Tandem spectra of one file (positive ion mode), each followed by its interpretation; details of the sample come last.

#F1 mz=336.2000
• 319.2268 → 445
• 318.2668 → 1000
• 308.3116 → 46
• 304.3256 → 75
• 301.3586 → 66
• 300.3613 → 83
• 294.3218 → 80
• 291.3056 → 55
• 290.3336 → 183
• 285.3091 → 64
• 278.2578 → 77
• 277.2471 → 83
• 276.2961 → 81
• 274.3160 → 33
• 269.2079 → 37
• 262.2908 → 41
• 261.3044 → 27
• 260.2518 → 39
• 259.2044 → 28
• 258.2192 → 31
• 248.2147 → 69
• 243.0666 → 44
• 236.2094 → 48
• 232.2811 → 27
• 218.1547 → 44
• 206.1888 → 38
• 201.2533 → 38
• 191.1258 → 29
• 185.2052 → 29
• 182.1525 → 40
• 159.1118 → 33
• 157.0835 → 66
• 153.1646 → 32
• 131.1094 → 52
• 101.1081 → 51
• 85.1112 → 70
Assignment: Best ion formula, uncertain: C15H30NO7+. This ion alone may not settle the call. Some main peaks are unassigned, so the spectrum may be mixed. RT = 177 s

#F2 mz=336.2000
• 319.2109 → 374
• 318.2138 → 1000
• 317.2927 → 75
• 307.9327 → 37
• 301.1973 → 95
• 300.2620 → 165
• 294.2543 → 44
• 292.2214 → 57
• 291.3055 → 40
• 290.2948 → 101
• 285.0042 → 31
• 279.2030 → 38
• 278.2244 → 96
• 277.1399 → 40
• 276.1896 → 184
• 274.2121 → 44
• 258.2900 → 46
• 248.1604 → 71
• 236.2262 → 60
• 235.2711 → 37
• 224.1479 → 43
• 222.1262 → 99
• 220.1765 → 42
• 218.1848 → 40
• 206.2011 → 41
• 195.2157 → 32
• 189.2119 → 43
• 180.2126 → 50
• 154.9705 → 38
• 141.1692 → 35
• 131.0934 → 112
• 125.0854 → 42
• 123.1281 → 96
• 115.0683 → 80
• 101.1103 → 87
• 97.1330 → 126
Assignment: Best ion formula, uncertain: C15H30NO7+. This ion alone may not settle the call. RT = 241 s

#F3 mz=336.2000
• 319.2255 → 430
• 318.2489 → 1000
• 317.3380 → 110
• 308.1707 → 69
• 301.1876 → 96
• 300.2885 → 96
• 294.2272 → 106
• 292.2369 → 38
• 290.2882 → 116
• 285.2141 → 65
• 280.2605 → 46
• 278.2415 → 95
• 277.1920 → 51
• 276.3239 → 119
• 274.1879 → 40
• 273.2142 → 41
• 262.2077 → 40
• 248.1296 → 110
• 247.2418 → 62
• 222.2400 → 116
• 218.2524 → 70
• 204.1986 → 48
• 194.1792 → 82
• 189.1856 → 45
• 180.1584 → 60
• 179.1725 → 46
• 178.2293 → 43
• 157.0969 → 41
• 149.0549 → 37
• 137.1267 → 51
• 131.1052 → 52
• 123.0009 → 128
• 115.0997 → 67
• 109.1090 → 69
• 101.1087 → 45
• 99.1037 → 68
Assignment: Best ion formula, uncertain: C15H30NO7+. This ion alone may not settle the call. RT = 287 s

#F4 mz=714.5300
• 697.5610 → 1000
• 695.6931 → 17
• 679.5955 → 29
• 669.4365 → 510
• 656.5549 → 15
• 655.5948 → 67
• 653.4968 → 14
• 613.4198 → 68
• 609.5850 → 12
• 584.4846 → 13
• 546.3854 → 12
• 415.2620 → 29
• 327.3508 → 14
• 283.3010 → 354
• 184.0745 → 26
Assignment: Ion formula C36H76NO12+; adduct and structure open. This scan alone may not settle the call. Some main peaks are unassigned, so the spectrum may be mixed. RT = 533 s

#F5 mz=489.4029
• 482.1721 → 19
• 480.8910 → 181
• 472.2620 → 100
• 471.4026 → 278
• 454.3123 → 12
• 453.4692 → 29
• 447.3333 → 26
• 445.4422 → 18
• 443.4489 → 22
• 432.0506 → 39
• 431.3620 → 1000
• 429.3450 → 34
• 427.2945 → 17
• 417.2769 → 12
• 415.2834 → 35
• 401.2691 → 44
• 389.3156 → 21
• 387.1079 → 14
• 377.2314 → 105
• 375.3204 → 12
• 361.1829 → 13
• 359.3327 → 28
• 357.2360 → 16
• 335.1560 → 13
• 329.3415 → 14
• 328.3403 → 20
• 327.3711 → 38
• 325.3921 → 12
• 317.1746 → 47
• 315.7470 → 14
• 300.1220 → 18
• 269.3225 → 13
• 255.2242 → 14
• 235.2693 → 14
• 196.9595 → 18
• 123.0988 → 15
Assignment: Candidate ion formulas, none certain: C30H53N2O3+, score 0.22. RT = 954 s

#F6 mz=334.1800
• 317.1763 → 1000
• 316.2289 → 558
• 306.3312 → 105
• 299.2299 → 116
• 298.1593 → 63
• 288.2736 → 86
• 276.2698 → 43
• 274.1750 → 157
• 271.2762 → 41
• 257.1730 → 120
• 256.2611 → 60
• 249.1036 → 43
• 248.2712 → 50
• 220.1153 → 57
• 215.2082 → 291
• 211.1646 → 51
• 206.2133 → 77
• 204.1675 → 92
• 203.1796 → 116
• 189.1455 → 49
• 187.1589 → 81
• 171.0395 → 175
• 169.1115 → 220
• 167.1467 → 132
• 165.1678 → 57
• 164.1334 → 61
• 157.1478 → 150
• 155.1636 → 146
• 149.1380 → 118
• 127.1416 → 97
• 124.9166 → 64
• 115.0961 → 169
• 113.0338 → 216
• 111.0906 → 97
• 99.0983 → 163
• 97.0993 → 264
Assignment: Small ions: 113.0338 C4H5N2O2+. RT = 1016 s

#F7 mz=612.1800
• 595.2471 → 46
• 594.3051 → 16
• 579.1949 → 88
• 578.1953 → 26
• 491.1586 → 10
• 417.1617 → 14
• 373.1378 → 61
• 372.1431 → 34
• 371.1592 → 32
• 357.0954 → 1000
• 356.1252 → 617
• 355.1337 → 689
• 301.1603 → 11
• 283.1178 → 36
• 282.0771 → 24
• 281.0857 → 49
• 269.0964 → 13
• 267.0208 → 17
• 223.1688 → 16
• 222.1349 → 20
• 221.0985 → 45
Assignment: Reads as siloxane background ion. This scan alone may not settle the call. RT = 1231 s

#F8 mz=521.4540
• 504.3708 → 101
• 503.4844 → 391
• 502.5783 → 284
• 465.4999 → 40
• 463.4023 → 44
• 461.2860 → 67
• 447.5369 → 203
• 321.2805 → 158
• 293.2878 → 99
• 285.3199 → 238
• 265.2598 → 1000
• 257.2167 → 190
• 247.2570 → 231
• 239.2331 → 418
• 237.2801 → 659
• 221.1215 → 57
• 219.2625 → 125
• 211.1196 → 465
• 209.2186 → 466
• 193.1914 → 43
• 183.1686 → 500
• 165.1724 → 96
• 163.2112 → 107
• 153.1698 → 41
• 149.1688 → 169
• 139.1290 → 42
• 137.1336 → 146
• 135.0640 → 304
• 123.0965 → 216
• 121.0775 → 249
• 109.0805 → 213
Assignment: Ion formula C33H61O4+; adduct and structure open. This scan alone may not settle the call. RT = 1599 s

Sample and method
Organism: Homo sapiens
Mass spectrometer: LTQ Velos ETD
Study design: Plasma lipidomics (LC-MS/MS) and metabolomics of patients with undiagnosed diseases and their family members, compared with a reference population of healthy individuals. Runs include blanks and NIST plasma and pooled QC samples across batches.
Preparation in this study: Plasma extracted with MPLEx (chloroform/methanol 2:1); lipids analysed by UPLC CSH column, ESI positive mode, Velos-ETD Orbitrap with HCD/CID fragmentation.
Material: blood plasma
Method: LC-MS/MS lipidomics, positive mode
Dataset: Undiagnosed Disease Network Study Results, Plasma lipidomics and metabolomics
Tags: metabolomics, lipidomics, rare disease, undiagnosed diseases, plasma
